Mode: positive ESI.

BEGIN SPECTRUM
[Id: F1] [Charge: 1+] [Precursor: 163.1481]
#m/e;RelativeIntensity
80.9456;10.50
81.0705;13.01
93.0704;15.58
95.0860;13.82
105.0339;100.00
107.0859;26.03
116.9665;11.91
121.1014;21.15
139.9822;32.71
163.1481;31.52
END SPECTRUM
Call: The ion is C12H19+. Much of the strong signal is not assigned to this ion. RT = 405 s

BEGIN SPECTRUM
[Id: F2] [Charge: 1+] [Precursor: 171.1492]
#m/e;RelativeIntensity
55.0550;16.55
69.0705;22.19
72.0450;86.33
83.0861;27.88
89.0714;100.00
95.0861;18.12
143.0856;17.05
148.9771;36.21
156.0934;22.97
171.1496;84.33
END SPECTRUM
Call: [M+H]+ of C9H18N2O; best candidate, uncertain: 3-Cyclohexyl-1,1-dimethylurea, CN(C)C(=O)NC1CCCCC1. RT = 436 s.
Peaks:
55.0550: C4H7+
69.0705: C5H9+
72.0450: C3H6NO+ loss of C6H13N
83.0861: C6H11+ loss of C3H8N2O
89.0714: C3H9N2O+ loss of C6H10
95.0861: C7H11+ loss of C2H8N2O
171.1496: C9H19N2O+ (precursor)
Ranked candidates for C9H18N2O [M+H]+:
3-Cyclohexyl-1,1-dimethylurea, CN(C)C(=O)NC1CCCCC1 (0.51)
not listed (0.49)

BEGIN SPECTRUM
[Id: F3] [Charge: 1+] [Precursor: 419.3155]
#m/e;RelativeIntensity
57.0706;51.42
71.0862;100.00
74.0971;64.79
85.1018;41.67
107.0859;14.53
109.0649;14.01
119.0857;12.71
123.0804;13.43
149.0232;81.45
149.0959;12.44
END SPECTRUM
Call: [M+H]+ of C26H42O4; a weak lead is Diisononyl phthalate, CC(C)CCCCCCOC(=O)c1ccccc1C(=O)OCCCCCCC(C)C or something close to it. RT = 443 s.
Peaks:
57.0706: C4H9+
71.0862: C5H11+
85.1018: C6H13+
107.0859: C8H11+
109.0649: C7H9O+
119.0857: C9H11+
123.0804: C8H11O+
149.0232: C8H5O3+
149.0959: C10H13O+
Ranked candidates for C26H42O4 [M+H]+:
Diisononyl phthalate, CC(C)CCCCCCOC(=O)c1ccccc1C(=O)OCCCCCCC(C)C (0.61)
Bis(3,5,5-trimethylhexyl) phthalate, CC(CCOC(=O)c1ccccc1C(=O)OCCC(C)CC(C)(C)C)CC(C)(C)C (0.08)
Maxacalcitol, C=C1C(=CC=C2CCCC3(C)C2CCC3C(C)OCCC(C)(C)O)CC(O)CC1O (0.06)
bis(2,3-dimethylheptan-2-yl) benzene-1,2-dicarboxylate, CCCCC(C)C(C)(C)OC(=O)c1ccccc1C(=O)OC(C)(C)C(C)CCCC (0.03)
not listed (0.22)

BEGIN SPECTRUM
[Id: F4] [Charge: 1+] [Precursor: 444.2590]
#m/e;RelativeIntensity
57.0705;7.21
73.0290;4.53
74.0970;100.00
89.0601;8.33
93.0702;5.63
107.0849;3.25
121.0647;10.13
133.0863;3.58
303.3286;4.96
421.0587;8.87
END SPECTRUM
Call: Formula candidates: C22H38NO8+ (score 0.82, explains 68%). Assuming C22H38NO8+: fragments: 121.0647 C8H9O+, 93.0702 C7H9+, 89.0601 C4H9O2+, 73.0290 C3H5O2+, 57.0705 C4H9+. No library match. RT = 414 s

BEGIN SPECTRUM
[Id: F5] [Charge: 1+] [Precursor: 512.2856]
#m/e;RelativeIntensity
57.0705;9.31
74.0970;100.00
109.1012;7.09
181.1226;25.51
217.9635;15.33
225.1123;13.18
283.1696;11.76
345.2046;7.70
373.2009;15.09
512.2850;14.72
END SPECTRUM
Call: Small ions: 109.1012 C8H13+, 74.0970 C4H12N+, 57.0705 C4H9+. No formula scored well. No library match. RT = 412 s

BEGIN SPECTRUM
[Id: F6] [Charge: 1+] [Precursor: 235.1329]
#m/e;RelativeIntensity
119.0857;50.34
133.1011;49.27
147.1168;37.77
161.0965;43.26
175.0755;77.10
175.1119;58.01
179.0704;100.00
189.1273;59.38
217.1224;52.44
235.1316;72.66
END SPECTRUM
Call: Neutral losses: H2O to 217.1224, CH2O2 to 189.1273, C4H8 to 179.0704, C2H4O2 to 175.1119. Small ions: 147.1168 C11H15+, 133.1011 C10H13+, 119.0857 C9H11+. No formula scored well. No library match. RT = 410 s

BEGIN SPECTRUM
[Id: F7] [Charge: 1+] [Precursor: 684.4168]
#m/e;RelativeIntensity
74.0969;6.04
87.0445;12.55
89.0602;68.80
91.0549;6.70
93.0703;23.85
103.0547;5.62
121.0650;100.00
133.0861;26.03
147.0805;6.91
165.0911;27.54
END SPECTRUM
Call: [M+NH4]+ of C32H58O14; best candidate, uncertain: OCCOCCOCCOCCOCCOCCOCCOCCOCCOCCOCCOCCOCCOc1ccccc1. RT = 397 s.
Peaks:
87.0445: C4H7O2+
89.0602: C4H9O2+
91.0549: C7H7+
93.0703: C7H9+
103.0547: C8H7+
121.0650: C8H9O+
133.0861: C6H13O3+
147.0805: C10H11O+
165.0911: C10H13O2+
Ranked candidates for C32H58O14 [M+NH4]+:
OCCOCCOCCOCCOCCOCCOCCOCCOCCOCCOCCOCCOCCOc1ccccc1 (0.60)
not listed (0.40)

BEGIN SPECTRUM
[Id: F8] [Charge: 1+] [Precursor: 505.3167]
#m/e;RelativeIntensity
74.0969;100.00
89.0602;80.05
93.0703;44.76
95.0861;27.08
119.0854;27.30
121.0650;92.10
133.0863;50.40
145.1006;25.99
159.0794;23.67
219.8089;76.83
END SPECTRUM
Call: Small ions: 133.0863 C6H13O3+, 121.0650 C8H9O+, 95.0861 C7H11+, 93.0703 C7H9+, 89.0602 C4H9O2+, 74.0969 C4H12N+. No formula scored well. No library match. RT = 421 s

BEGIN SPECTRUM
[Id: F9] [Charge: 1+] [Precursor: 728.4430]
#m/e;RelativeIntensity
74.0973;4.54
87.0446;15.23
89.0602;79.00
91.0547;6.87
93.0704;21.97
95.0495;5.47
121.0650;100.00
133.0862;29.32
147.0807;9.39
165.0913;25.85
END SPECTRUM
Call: [M+NH4]+ of C34H62O15; best candidate, uncertain: OCCOCCOCCOCCOCCOCCOCCOCCOCCOCCOCCOCCOCCOCCOc1ccccc1. RT = 401 s.
Peaks:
87.0446: C4H7O2+
89.0602: C4H9O2+
91.0547: C7H7+
93.0704: C7H9+
95.0495: C6H7O+
121.0650: C8H9O+
133.0862: C6H13O3+
147.0807: C10H11O+
165.0913: C10H13O2+
Ranked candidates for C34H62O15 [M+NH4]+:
OCCOCCOCCOCCOCCOCCOCCOCCOCCOCCOCCOCCOCCOCCOc1ccccc1 (0.64)
not listed (0.36)

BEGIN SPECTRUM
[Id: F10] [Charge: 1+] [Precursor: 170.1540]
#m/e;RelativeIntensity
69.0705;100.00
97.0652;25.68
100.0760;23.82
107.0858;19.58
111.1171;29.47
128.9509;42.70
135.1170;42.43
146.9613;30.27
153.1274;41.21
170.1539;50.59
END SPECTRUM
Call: C10H20NO+; most likely C10H19NO as [M+H]+. No structure assigned. RT = 405 s.
Peaks:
69.0705: C5H9+
97.0652: C6H9O+ loss of C4H11N
100.0760: C5H10NO+ loss of C5H10
107.0858: C8H11+ loss of C2H9NO
111.1171: C8H15+ loss of C2H5NO
135.1170: C10H15+ loss of H2O + NH3
153.1274: C10H17O+ loss of NH3
170.1539: C10H20NO+ (precursor)

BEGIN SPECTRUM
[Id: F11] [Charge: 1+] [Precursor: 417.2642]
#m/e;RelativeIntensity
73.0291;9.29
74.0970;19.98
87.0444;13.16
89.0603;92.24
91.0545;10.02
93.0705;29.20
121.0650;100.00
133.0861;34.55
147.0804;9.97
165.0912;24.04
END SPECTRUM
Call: Tentative composition C25H37O5+. RT = 407 s.
Peaks:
73.0291: C3H5O2+
87.0444: C4H7O2+
91.0545: C7H7+
93.0705: C7H9+
121.0650: C8H9O+
147.0804: C10H11O+
165.0912: C10H13O2+

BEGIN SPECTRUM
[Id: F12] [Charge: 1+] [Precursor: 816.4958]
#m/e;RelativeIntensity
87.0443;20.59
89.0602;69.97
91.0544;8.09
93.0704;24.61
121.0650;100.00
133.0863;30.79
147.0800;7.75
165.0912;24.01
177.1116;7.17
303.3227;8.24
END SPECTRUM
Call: C38H74NO17+; most likely C38H70O17 as [M+NH4]+. No structure assigned. RT = 409 s.
Peaks:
87.0443: C4H7O2+
89.0602: C4H9O2+
91.0544: C7H7+
93.0704: C7H9+
121.0650: C8H9O+
133.0863: C6H13O3+
147.0800: C10H11O+
165.0912: C10H13O2+
Ranked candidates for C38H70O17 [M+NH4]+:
OCCOCCOCCOCCOCCOCCOCCOCCOCCOCCOCCOCCOCCOCCOCCOCCOc1ccccc1 (in silico) (0.21)
not listed (0.79)

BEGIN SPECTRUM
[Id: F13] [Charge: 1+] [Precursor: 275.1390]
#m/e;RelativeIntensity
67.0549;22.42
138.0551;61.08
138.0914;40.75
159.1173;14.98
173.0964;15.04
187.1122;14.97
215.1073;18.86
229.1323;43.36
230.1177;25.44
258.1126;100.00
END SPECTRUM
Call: C15H19N2O3+; most likely C15H18N2O3 as [M+H]+. No structure assigned. RT = 393 s.
Peaks:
67.0549: C5H7+
138.0551: C7H8NO2+
138.0914: C8H12NO+
159.1173: C12H15+
173.0964: C12H13O+
187.1122: C13H15O+ loss of C2H4N2O2
215.1073: C14H15O2+ loss of CH4N2O
230.1177: C14H16NO2+ loss of CH3NO
258.1126: C15H16NO3+ loss of NH3

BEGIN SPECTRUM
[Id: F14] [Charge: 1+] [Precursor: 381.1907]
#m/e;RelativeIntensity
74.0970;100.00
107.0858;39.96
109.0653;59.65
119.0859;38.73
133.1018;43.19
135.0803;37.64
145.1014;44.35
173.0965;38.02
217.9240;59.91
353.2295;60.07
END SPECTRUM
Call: C20H29O7+; most likely C20H28O7 as [M+H]+. No structure assigned. RT = 413 s.
Peaks:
107.0858: C8H11+
109.0653: C7H9O+
119.0859: C9H11+
133.1018: C10H13+
135.0803: C9H11O+
145.1014: C11H13+
173.0965: C12H13O+
Ranked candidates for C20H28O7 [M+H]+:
CC(=O)OCC12CCC(C)=CC1OC1C(O)C(OC(C)=O)C2(C)C12OC2C (0.15)
not listed (0.85)

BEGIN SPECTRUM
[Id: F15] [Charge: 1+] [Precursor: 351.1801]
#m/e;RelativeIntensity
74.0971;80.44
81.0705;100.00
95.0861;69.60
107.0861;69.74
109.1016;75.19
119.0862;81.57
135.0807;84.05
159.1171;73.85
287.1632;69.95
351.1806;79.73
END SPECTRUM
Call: C19H27O6+; most likely C19H26O6 as [M+H]+. No structure assigned. RT = 441 s.
Peaks:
81.0705: C6H9+
95.0861: C7H11+
107.0861: C8H11+
109.1016: C8H13+
119.0862: C9H11+
135.0807: C9H11O+
159.1171: C12H15+
351.1806: C19H27O6+ (precursor)

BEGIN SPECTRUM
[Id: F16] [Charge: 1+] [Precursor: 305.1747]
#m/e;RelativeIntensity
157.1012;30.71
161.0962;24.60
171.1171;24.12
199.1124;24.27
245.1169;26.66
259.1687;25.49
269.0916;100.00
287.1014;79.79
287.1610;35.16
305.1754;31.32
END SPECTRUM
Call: The ion is C18H25O4+. RT = 417 s.
Peaks:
157.1012: C12H13+
161.0962: C11H13O+
171.1171: C13H15+
199.1124: C14H15O+
305.1754: C18H25O4+ (precursor)

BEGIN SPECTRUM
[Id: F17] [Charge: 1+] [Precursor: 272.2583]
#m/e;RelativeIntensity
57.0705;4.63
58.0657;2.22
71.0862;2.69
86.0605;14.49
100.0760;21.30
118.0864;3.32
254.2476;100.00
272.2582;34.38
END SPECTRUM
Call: C16H34NO2+; most likely C16H33NO2 as [M+H]+. No structure assigned. RT = 431 s.
Peaks:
57.0705: C4H9+
86.0605: C4H8NO+
100.0760: C5H10NO+
254.2476: C16H32NO+ loss of H2O
272.2582: C16H34NO2+ (precursor)
Ranked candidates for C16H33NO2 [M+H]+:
CCCCCCCCCCCCN1CCOC(O)C1 (in silico) (0.11)
not listed (0.89)

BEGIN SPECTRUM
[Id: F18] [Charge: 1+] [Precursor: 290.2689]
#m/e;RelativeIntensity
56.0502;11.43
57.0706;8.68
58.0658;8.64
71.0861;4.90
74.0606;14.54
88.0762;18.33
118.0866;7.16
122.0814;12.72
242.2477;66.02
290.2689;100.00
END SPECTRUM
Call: C16H36NO3+; most likely C16H35NO3 as [M+H]+. No structure assigned. RT = 427 s.
Peaks:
56.0502: C3H6N+
57.0706: C4H9+
58.0658: C3H8N+
71.0861: C5H11+
74.0606: C3H8NO+
88.0762: C4H10NO+
118.0866: C5H12NO2+
122.0814: C4H12NO3+
242.2477: C15H32NO+ loss of CH4O2
290.2689: C16H36NO3+ (precursor)
Ranked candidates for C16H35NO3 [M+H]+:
N,N-bis(2-hydroxyethyl)dodecan-1-amine oxide, CCCCCCCCCCCC[N+]([O-])(CCO)CCO (0.49)
not listed (0.51)

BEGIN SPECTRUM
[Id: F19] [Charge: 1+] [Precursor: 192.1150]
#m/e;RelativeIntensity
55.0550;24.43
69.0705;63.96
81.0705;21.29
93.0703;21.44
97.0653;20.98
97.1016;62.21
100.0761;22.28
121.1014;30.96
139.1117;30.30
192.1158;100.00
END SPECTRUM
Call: Small ions: 139.1117 C9H15O+, 121.1014 C9H13+, 100.0761 C5H10NO+, 97.1016 C7H13+, 97.0653 C6H9O+, 93.0703 C7H9+, 81.0705 C6H9+, 69.0705 C5H9+. No formula scored well. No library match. RT = 415 s

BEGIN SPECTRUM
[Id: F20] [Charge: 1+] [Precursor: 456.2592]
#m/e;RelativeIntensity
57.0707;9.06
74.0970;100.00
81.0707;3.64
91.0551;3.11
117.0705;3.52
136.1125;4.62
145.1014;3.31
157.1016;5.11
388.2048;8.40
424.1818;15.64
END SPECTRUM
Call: Formula candidates: C23H38NO8+ (score 0.57, explains 59%). Assuming C23H38NO8+: assigned ions: 157.1016 C12H13+, 57.0707 C4H9+. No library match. RT = 401 s

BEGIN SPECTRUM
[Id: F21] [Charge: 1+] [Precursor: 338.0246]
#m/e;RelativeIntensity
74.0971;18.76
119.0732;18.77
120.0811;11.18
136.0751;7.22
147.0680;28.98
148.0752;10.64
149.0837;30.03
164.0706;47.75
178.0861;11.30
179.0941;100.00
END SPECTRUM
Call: Small ions: 120.0811 C8H10N+, 74.0971 C4H12N+. No formula scored well. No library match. RT = 426 s

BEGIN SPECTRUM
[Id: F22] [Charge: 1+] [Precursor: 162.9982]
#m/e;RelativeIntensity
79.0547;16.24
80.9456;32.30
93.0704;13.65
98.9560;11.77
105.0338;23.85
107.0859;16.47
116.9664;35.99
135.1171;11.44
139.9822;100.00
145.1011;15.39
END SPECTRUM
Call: Likely inorganic or metal-containing ion. This scan alone may not settle the call. RT = 403 s

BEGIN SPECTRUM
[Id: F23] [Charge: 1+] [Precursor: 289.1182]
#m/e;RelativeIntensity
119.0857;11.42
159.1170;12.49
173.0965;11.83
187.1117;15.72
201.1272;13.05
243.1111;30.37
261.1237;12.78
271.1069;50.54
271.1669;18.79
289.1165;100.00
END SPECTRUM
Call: Neutral losses: CO to 261.1237. Small ions: 159.1170 C12H15+, 119.0857 C9H11+. No formula scored well. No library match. RT = 420 s

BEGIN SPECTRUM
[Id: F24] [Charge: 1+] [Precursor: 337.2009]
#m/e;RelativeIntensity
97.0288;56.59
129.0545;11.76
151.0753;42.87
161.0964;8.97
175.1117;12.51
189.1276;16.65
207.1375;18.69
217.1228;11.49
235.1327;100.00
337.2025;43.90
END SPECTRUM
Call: C19H29O5+; most likely C19H28O5 as [M+H]+. No structure assigned. RT = 407 s.
Peaks:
97.0288: C5H5O2+
129.0545: C6H9O3+
151.0753: C9H11O2+
161.0964: C11H13O+
175.1117: C12H15O+
189.1276: C13H17O+
217.1228: C14H17O2+
235.1327: C14H19O3+
337.2025: C19H29O5+ (precursor)

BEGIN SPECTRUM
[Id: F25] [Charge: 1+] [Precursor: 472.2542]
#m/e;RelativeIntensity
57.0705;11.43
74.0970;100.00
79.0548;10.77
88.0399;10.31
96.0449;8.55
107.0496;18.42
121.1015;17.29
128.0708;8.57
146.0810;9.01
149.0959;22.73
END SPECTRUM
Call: Formula candidates: C23H38NO9+ (score 0.63, explains 66%). Assuming C23H38NO9+: peaks explained: 149.0959 C10H13O+, 121.1015 C9H13+, 107.0496 C7H7O+, 79.0548 C6H7+, 57.0705 C4H9+. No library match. RT = 396 s

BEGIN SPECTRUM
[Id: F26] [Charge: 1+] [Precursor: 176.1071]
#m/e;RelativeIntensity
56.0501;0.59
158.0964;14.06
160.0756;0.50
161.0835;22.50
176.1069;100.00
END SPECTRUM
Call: C11H14NO+; most likely C11H13NO as [M+H]+. No structure assigned. RT = 395 s.
Peaks:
158.0964: C11H12N+ loss of H2O
161.0835: C10H11NO+•
176.1069: C11H14NO+ (precursor)
Ranked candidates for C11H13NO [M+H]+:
P-Dimethylaminocinnamaldehyde, CN(C)c1ccc(C=CC=O)cc1 (0.18)
2-ethyl-3-methylindol-3-ol, CCC1=Nc2ccccc2C1(C)O (0.05)
not listed (0.77)

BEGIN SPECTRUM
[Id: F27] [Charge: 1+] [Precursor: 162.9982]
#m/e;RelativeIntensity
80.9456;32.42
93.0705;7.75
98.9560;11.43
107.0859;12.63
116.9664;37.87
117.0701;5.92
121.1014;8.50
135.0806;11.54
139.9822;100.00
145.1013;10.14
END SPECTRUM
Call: Likely inorganic or metal-containing ion. This scan alone may not settle the call. RT = 438 s

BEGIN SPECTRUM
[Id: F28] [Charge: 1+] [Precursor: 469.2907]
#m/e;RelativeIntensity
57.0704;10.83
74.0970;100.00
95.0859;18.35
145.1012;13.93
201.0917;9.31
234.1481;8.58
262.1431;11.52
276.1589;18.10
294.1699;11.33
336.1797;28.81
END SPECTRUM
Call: Small ions: 145.1012 C11H13+, 95.0859 C7H11+, 74.0970 C4H12N+, 57.0704 C4H9+. No formula scored well. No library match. RT = 442 s

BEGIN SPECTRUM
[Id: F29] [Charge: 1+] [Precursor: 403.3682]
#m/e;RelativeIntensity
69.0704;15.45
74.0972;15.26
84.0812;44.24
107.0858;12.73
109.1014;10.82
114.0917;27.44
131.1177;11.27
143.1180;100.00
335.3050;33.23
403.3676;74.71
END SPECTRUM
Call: C26H47N2O+; most likely C26H46N2O as [M+H]+. No structure assigned. RT = 442 s.
Peaks:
69.0704: C5H9+
74.0972: C4H12N+
84.0812: C5H10N+
107.0858: C8H11+
109.1014: C8H13+
114.0917: C6H12NO+
131.1177: C6H15N2O+
143.1180: C7H15N2O+
403.3676: C26H47N2O+ (precursor)

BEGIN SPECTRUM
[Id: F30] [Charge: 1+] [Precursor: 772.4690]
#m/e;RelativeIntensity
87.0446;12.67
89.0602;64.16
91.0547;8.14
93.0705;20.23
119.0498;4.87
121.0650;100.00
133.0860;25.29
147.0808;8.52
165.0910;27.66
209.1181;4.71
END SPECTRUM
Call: [M+NH4]+ of C36H66O16, probably OCCOCCOCCOCCOCCOCCOCCOCCOCCOCCOCCOCCOCCOCCOCCOc1ccccc1. RT = 405 s.
Peaks:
87.0446: C4H7O2+
89.0602: C4H9O2+
91.0547: C7H7+
93.0705: C7H9+
119.0498: C8H7O+
121.0650: C8H9O+
133.0860: C6H13O3+
147.0808: C10H11O+
165.0910: C10H13O2+
209.1181: C12H17O3+
Ranked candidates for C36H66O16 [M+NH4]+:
OCCOCCOCCOCCOCCOCCOCCOCCOCCOCCOCCOCCOCCOCCOCCOc1ccccc1 (0.72)
not listed (0.28)

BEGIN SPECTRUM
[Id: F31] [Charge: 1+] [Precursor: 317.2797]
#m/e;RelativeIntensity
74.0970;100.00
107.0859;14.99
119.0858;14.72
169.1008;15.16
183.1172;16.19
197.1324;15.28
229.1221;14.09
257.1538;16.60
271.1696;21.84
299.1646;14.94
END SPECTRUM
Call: Small ions: 107.0859 C8H11+, 74.0970 C4H12N+. Formula candidates: C17H37N2O3+ (score 0.30, explains 40%). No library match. RT = 407 s

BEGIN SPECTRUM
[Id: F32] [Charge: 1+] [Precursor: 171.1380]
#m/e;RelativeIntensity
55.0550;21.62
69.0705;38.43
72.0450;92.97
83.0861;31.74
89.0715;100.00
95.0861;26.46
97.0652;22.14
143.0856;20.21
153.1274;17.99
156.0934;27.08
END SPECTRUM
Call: C10H19O2+; most likely C10H18O2 as [M+H]+. No structure assigned. RT = 435 s

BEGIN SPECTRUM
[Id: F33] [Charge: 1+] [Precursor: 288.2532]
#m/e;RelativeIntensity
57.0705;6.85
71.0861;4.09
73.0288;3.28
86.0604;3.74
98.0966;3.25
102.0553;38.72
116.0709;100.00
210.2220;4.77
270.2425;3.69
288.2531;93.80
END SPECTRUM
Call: [M+H]+ of C16H33NO3; probably 2-(dodecylamino)-3-hydroxybutanoic acid, CCCCCCCCCCCCNC(C(=O)O)C(C)O or a near isomer. RT = 435 s.
Peaks:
57.0705: C4H9+
71.0861: C5H11+
102.0553: C4H8NO2+
116.0709: C5H10NO2+
210.2220: C14H28N+ loss of C2H6O3
288.2531: C16H34NO3+ (precursor)
Ranked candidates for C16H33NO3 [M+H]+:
2-(dodecylamino)-3-hydroxybutanoic acid, CCCCCCCCCCCCNC(C(=O)O)C(C)O (0.34)
3-[2-hydroxydodecyl(methyl)amino]propanoic acid, CCCCCCCCCCC(O)CN(C)CCC(=O)O (0.06)
not listed (0.60)

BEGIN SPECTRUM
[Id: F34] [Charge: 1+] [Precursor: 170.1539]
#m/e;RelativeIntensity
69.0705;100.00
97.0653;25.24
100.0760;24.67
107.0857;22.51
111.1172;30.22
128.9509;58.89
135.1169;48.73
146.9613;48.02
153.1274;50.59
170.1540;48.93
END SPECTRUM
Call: C10H20NO+; most likely C10H19NO as [M+H]+. No structure assigned. RT = 439 s.
Peaks:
69.0705: C5H9+
97.0653: C6H9O+ loss of C4H11N
100.0760: C5H10NO+ loss of C5H10
107.0857: C8H11+ loss of C2H9NO
111.1172: C8H15+ loss of C2H5NO
135.1169: C10H15+ loss of H2O + NH3
153.1274: C10H17O+ loss of NH3
170.1540: C10H20NO+ (precursor)

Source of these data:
Source given for the study: environmental samples
Acquired on: Q Exactive HF
Preparation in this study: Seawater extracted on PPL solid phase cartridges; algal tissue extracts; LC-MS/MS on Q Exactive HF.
Setting: kelp forest site 2
Extract: PPL solid phase extraction
Water position: Mid_water
Material: seawater dissolved organic matter
Project: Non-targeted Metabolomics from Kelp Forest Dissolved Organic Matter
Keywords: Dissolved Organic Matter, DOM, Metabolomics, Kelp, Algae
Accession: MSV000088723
